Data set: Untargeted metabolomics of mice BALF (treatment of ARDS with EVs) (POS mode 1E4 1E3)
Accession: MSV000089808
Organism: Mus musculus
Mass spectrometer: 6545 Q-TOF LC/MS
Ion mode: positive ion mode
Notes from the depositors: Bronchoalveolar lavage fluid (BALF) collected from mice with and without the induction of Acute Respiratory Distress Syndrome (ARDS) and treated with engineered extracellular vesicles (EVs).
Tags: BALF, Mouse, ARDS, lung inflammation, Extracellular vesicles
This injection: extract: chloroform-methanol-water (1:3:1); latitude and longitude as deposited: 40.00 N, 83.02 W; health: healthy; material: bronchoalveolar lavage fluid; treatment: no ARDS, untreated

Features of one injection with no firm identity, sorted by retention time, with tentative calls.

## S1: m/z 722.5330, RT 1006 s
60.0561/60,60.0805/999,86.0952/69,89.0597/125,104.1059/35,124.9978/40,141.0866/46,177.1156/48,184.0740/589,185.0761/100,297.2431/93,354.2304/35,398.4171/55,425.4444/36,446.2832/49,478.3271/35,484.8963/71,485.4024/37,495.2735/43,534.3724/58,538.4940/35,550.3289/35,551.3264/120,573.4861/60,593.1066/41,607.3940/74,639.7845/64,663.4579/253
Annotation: Losses from the precursor: C3H9N to 663.4579.

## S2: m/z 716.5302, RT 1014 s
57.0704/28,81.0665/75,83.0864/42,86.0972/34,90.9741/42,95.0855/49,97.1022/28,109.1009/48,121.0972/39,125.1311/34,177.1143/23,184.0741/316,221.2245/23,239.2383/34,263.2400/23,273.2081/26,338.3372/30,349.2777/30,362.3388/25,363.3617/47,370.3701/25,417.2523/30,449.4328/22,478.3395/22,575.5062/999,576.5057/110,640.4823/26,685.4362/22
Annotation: Best ion formula, uncertain: C39H75NO8P+. (p = 0.80).
Peak assignments: m/z 83.0864 C6H11+ | m/z 95.0855 C7H11+ | m/z 109.1009 C8H13+ | m/z 184.0741 C5H15NO4P+ | m/z 363.3617 C25H47O+ | m/z 575.5062 C37H67O4+

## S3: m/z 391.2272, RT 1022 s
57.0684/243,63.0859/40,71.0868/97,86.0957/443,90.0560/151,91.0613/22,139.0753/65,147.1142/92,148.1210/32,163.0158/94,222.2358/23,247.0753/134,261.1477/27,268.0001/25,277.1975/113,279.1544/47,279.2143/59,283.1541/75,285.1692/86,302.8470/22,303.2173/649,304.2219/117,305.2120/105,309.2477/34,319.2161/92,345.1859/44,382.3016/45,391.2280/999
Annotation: No annotation.

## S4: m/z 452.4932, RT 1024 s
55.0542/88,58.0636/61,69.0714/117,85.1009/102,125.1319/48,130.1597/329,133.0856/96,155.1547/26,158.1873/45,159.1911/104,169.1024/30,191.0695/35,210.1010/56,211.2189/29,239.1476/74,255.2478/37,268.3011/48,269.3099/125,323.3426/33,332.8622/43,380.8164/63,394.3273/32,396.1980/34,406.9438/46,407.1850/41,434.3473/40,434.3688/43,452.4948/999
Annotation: No confident match or formula.

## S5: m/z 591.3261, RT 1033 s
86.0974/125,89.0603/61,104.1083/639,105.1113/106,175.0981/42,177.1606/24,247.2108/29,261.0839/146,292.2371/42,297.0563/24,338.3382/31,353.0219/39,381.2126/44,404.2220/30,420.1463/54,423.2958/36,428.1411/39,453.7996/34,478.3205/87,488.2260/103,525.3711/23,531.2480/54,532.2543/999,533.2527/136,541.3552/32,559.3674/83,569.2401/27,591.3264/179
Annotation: No annotation.

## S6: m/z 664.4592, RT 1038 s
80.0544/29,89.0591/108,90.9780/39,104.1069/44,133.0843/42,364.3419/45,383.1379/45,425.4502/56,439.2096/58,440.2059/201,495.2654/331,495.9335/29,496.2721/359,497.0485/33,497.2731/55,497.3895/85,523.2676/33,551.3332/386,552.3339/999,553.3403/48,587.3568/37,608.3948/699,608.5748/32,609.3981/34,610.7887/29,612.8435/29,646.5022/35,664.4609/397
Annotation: Losses from the precursor: C4H8 to 608.3948.

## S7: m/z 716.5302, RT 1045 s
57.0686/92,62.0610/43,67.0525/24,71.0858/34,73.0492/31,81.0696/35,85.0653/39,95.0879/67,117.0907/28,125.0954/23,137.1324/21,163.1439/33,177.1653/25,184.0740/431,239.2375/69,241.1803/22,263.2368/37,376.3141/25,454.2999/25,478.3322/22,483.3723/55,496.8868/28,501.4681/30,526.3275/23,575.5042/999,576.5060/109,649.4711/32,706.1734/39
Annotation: Best ion formula, uncertain: C39H75NO8P+. (p = 0.79).
Peak assignments: m/z 62.0610 C2H8NO+ | m/z 184.0740 C5H15NO4P+ | m/z 239.2375 C16H31O+ | m/z 575.5042 C37H67O4+

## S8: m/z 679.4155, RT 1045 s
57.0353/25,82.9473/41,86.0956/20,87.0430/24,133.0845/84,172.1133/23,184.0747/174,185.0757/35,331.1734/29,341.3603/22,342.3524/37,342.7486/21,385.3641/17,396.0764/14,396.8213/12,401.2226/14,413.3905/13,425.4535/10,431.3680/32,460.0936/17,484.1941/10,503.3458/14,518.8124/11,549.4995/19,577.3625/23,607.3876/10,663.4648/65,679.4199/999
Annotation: No confident match or formula.

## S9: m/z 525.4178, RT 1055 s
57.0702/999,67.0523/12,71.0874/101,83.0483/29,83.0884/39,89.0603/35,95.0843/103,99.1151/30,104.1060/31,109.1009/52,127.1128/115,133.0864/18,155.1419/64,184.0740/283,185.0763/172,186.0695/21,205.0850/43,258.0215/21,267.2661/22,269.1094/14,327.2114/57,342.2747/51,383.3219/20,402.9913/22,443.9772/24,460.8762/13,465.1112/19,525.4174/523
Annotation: Not annotated.

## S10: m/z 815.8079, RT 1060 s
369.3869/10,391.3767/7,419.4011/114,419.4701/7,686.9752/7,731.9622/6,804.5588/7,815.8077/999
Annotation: Best ion formula, uncertain: C50H104N4NaO2+. Another ion of the same compound would help confirm this. (p = 0.73).
Peak assignments: m/z 369.3869 C23H49N2O+ | m/z 391.3767 C22H48N4Na+ | m/z 419.4011 C27H51N2O+ | m/z 815.8077 C50H104N4NaO2+ precursor

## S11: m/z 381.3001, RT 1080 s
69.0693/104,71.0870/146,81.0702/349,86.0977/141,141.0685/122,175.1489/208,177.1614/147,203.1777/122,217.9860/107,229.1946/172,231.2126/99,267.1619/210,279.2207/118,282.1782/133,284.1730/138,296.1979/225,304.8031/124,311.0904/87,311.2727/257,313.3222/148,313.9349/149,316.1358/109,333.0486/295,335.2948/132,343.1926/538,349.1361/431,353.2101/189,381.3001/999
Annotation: Losses from the precursor: CH2O2 to 335.2948.

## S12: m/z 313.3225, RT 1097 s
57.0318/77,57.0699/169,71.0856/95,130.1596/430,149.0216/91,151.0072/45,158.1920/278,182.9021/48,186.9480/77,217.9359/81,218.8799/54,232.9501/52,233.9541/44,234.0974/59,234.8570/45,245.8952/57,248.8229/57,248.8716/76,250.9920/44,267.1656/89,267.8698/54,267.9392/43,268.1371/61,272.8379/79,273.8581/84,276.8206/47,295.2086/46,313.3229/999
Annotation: Best ion formula, uncertain: C19H41N2O+.

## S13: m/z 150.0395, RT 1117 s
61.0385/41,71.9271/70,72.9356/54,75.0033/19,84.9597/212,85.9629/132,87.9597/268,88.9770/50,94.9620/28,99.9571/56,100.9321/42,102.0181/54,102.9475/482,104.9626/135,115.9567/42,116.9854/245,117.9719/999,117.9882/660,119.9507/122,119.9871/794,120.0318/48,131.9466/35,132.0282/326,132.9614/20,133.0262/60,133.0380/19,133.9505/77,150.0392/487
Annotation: Losses from the precursor: H2O to 132.0282.

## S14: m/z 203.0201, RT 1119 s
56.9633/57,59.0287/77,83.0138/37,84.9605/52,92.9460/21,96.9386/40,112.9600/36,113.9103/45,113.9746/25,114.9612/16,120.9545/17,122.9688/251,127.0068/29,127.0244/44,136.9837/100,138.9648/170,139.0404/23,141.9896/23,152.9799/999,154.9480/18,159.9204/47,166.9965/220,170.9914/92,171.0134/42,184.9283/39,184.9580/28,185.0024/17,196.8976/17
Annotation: Reads as inorganic or metal-containing ion. (p = 0.80)

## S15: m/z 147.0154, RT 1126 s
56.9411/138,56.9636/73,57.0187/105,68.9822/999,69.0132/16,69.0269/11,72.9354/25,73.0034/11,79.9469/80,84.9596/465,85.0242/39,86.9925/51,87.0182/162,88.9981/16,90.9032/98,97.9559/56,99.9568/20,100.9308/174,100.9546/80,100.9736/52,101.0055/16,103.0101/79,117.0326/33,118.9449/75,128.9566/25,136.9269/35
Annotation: Reads as inorganic or metal-containing ion. (p = 0.80)

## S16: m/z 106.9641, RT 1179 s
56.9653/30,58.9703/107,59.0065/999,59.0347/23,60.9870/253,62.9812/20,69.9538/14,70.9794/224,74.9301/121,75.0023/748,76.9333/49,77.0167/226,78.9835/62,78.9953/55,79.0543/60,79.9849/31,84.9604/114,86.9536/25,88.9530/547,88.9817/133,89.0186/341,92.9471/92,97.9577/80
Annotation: Losses from the precursor: H2O to 88.9530.

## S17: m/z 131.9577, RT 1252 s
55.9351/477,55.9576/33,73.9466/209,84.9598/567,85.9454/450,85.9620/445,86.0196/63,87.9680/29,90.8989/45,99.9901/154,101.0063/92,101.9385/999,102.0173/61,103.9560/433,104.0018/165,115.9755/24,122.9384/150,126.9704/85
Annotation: Reads as inorganic or metal-containing ion. (p = 0.80)

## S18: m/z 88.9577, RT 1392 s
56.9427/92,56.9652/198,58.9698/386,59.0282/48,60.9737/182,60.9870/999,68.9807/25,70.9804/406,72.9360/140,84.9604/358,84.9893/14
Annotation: Reads as inorganic or metal-containing ion. (p = 0.80)

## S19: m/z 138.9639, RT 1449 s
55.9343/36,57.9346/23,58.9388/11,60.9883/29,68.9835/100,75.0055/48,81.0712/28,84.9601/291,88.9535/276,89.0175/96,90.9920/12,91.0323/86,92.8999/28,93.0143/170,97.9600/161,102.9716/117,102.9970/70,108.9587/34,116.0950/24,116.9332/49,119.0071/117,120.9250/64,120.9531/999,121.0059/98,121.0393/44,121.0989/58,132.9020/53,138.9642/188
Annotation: Reads as inorganic or metal-containing ion. (p = 0.80)
